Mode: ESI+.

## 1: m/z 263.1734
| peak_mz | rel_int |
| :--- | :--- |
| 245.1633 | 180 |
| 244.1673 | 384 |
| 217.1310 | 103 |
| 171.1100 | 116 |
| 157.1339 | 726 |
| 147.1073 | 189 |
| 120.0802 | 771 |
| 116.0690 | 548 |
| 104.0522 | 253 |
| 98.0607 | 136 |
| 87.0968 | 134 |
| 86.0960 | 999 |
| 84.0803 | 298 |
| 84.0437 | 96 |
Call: Precursor loses H2O to 245.1633, C2H6O to 217.1310. By mass alone: 120.0802 C8H10N+, 98.0607 C5H8NO+, 86.0960 C5H12N+, 84.0803 C5H10N+, 84.0437 C4H6NO+. RT 106 s.

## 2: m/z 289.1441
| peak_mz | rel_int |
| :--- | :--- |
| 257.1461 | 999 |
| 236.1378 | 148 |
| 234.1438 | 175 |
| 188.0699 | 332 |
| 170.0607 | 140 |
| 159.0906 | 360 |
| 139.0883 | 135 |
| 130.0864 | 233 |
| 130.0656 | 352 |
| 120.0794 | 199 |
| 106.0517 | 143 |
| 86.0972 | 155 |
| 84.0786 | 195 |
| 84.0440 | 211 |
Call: By mass alone: 130.0656 C9H8N+, 86.0972 C5H12N+, 84.0440 C4H6NO+. RT 107 s.

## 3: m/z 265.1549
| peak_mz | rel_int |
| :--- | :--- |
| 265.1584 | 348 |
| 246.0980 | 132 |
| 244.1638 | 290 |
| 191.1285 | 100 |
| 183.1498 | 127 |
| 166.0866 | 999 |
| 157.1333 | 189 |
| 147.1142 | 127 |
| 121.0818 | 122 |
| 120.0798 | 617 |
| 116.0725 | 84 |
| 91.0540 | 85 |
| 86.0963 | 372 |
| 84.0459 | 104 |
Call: C14H21N2O3+; most likely C14H20N2O3 as [M+H]+. No structure assigned. This scan alone may not settle the call. RT 110 s.
Fragment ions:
  m/z 183.1498 C10H19N2O+ loss of C4H2O2
  m/z 166.0866 C9H12NO2+ loss of C5H9NO
  m/z 157.1333 C8H17N2O+
  m/z 120.0798 C8H10N+
  m/z 91.0540 C7H7+
  m/z 86.0963 C5H12N+

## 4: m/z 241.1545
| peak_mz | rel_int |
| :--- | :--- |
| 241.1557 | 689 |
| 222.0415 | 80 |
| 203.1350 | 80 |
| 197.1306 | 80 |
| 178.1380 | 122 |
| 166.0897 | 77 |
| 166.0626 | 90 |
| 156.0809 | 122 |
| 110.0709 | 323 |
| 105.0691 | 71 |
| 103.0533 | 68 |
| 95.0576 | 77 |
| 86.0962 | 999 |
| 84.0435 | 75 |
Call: C12H21N2O3+; most likely C12H20N2O3 as [M+H]+. No structure assigned. This scan alone may not settle the call. RT 114 s.
Fragment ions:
  m/z 241.1557 C12H21N2O3+ (precursor)
  m/z 156.0809 C11H10N+ loss of CH11NO3
  m/z 105.0691 C8H9+
  m/z 103.0533 C8H7+
  m/z 86.0962 C5H12N+
  m/z 84.0435 C4H6NO+

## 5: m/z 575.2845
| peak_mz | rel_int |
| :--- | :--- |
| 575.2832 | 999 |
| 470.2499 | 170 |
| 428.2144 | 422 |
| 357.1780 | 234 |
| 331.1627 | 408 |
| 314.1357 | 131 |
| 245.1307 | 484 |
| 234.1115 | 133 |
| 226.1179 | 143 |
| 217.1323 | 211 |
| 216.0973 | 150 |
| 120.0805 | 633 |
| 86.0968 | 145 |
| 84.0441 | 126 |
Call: Tentatively NC(=O)CCC(NC(=O)C1CCCN1C(=O)C1CCCN1C(=O)C(N)Cc1ccccc1)C(=O)NC(CO)C(=O)O or a related isomer (C27H38N6O8, [M+H]+). Class: Polypeptides. RT 114 s.
Fragment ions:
  m/z 575.2832 C27H39N6O8+ (precursor)
  m/z 470.2499 C22H36N3O8+
  m/z 428.2144 C18H30N5O7+
  m/z 357.1780 C15H25N4O6+
  m/z 314.1357 C13H20N3O6+
  m/z 234.1115 C13H16NO3+
  m/z 226.1179 C10H16N3O3+
  m/z 216.0973 C8H14N3O4+
  m/z 120.0805 C8H10N+
  m/z 86.0968 C5H12N+
  m/z 84.0441 C4H6NO+
Ranked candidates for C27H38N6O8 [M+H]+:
  NC(=O)CCC(NC(=O)C1CCCN1C(=O)C1CCCN1C(=O)C(N)Cc1ccccc1)C(=O)NC(CO)C(=O)O 69%
  something else 31%

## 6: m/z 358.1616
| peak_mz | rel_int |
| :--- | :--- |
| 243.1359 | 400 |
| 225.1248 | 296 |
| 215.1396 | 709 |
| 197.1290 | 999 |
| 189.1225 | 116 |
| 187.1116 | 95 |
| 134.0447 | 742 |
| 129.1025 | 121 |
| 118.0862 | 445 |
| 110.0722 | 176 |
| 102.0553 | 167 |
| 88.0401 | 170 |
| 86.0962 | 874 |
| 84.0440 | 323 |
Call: Tentative composition C15H24N3O7+. RT 114 s.
Fragment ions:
  m/z 243.1359 C14H17N3O+•
  m/z 225.1248 C11H17N2O3+
  m/z 215.1396 C10H19N2O3+
  m/z 197.1290 C10H17N2O2+
  m/z 189.1225 C8H17N2O3+
  m/z 187.1116 C13H15O+
  m/z 134.0447 C4H8NO4+
  m/z 129.1025 C6H13N2O+
  m/z 118.0862 C5H12NO2+
  m/z 110.0722 C5H8N3+
  m/z 102.0553 C4H8NO2+
  m/z 88.0401 C3H6NO2+
  m/z 86.0962 C5H12N+
  m/z 84.0440 C4H6NO+

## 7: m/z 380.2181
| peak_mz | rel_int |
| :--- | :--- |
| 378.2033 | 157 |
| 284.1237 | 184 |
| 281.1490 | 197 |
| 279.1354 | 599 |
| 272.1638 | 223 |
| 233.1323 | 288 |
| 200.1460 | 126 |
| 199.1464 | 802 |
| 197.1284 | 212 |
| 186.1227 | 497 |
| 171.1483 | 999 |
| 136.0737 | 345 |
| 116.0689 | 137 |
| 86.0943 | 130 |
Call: Not annotated. RT 115 s.

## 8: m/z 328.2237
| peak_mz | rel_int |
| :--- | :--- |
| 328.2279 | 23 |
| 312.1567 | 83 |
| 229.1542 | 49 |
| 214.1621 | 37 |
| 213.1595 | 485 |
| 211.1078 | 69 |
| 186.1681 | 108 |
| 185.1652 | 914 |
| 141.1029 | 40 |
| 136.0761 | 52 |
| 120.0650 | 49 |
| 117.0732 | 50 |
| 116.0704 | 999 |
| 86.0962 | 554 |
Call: Tentatively Leu-Val-Pro, CC(C)CC(N)C(=O)NC(C(=O)N1CCCC1C(=O)O)C(C)C or a related isomer (C16H29N3O4, [M+H]+). RT 118 s.
Fragment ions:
  m/z 229.1542 C11H21N2O3+ loss of C5H9NO
  m/z 213.1595 C11H21N2O2+
  m/z 211.1078 C10H15N2O3+
  m/z 185.1652 C10H21N2O+
  m/z 141.1029 C7H13N2O+
  m/z 136.0761 C8H10NO+
  m/z 120.0650 C4H10NO3+
  m/z 116.0704 C5H10NO2+
  m/z 86.0962 C5H12N+
Ranked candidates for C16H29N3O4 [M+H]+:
  Ile-Val-Pro, CCC(C)C(N)C(=O)NC(C(=O)N1CCCC1C(=O)O)C(C)C 10%
  Val-Ile-Pro, CCC(C)C(NC(=O)C(N)C(C)C)C(=O)N1CCCC1C(=O)O 8%
  Leu-Val-Pro, CC(C)CC(N)C(=O)NC(C(=O)N1CCCC1C(=O)O)C(C)C 6%
  Val-Leu-Pro, CC(C)CC(NC(=O)C(N)C(C)C)C(=O)N1CCCC1C(=O)O 4%
  something else 72%

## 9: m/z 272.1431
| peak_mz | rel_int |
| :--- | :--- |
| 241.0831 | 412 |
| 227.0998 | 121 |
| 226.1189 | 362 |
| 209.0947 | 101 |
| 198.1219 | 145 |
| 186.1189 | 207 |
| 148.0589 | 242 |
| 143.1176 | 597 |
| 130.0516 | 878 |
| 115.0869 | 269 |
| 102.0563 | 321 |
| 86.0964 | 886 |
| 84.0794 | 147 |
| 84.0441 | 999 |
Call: Ranked ion formulas (unconfirmed): C12H22N3O2S+ 0.16. By mass alone: 115.0869 C5H11N2O+, 86.0964 C5H12N+, 84.0441 C4H6NO+. RT 119 s.

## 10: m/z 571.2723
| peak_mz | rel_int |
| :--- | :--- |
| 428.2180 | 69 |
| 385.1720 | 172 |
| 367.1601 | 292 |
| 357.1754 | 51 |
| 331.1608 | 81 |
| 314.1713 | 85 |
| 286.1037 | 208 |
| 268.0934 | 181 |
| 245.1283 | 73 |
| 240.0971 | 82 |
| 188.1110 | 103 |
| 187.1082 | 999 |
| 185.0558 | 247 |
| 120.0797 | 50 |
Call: C24H39N6O10+; most likely C24H38N6O10 as [M+H]+. No structure assigned. This scan alone may not settle the call. RT 120 s.
Fragment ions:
  m/z 428.2180 C23H30N3O5+
  m/z 385.1720 C16H25N4O7+
  m/z 314.1713 C14H24N3O5+
  m/z 286.1037 C11H16N3O6+
  m/z 268.0934 C11H14N3O5+
  m/z 245.1283 C14H17N2O2+
  m/z 240.0971 C10H14N3O4+
  m/z 187.1082 C8H15N2O3+
  m/z 185.0558 C7H9N2O4+

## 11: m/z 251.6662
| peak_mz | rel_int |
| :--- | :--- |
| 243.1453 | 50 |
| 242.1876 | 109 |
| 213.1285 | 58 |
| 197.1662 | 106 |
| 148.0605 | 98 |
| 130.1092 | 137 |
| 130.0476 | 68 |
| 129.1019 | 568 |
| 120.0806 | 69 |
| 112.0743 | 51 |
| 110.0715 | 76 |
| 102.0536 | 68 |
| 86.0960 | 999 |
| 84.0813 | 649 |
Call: Unassigned. RT 121 s.

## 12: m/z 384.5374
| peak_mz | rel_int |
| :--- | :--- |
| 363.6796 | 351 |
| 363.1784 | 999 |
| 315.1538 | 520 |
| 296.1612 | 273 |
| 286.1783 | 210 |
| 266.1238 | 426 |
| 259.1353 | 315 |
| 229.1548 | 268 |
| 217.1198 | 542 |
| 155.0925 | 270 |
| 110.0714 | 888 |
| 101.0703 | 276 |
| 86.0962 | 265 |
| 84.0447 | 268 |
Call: By mass alone: 155.0925 C6H11N4O+, 101.0703 C4H9N2O+, 86.0962 C5H12N+, 84.0447 C4H6NO+. RT 121 s.

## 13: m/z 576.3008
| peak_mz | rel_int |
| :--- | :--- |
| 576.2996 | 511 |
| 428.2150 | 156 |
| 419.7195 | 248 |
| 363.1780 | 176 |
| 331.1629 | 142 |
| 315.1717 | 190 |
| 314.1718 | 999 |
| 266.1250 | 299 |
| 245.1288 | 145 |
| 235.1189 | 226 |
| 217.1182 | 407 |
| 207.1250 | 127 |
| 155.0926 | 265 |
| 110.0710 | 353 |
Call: By mass alone: 110.0710 C5H8N3+. RT 121 s.

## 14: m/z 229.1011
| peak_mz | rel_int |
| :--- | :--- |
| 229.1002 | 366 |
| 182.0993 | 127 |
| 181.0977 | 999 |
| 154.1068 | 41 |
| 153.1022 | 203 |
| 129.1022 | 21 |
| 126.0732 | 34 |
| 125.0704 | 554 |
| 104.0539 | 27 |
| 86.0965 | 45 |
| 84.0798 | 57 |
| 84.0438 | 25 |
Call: Tentatively cyclo(methionylpropyl), CSCCC1NC(=O)C2CCCN2C1=O or a related isomer (C10H16N2O2S, [M+H]+). RT 122 s.
Fragment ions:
  m/z 229.1002 C10H17N2O2S+ (precursor)
  m/z 181.0977 C9H13N2O2+ loss of CH4S
  m/z 153.1022 C8H13N2O+ loss of C2H4OS
  m/z 125.0704 C6H9N2O+
  m/z 86.0965 C5H12N+
  m/z 84.0798 C5H10N+
Ranked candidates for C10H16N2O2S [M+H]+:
  cyclo(methionylpropyl), CSCCC1NC(=O)C2CCCN2C1=O 59%
  something else 41%

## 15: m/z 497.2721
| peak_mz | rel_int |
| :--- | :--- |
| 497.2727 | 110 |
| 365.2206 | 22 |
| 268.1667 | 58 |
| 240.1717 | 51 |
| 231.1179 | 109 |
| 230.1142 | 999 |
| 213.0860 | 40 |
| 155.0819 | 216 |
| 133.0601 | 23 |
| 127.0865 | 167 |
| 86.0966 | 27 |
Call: Tentatively CCC(C)C(NC(=O)C1CCCN1C(=O)CN)C(=O)N1CCCC1C(=O)NC(CC(N)=O)C(=O)O or a related isomer (C22H36N6O7, [M+H]+). RT 125 s.
Fragment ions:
  m/z 497.2727 C22H37N6O7+ (precursor)
  m/z 268.1667 C13H22N3O3+
  m/z 240.1717 C12H22N3O2+
  m/z 230.1142 C9H16N3O4+
  m/z 155.0819 C7H11N2O2+
  m/z 127.0865 C6H11N2O+
Ranked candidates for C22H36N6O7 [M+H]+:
  CCC(C)C(NC(=O)C1CCCN1C(=O)CN)C(=O)N1CCCC1C(=O)NC(CC(N)=O)C(=O)O 30%
  CC(C)CC(NC(=O)C1CCCN1C(=O)CN)C(=O)N1CCCC1C(=O)NC(CC(N)=O)C(=O)O (in silico) 10%
  something else 60%

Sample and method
Organism or sample type: Escherichia coli
Instrument: maXis 4G
Preparation in this study: Direct injection of untreated culture supernatant (no SPE) on a maXis 4G QTOF mass spectrometer.
Run details: extract: untreated, no SPE; material: culture supernatant; setting: American Gut bloom isolates; method: direct injection, maXis 4G
Study: AMG Bloom Attack untreated supernatant
Keywords: bloom, bacteria, cultures
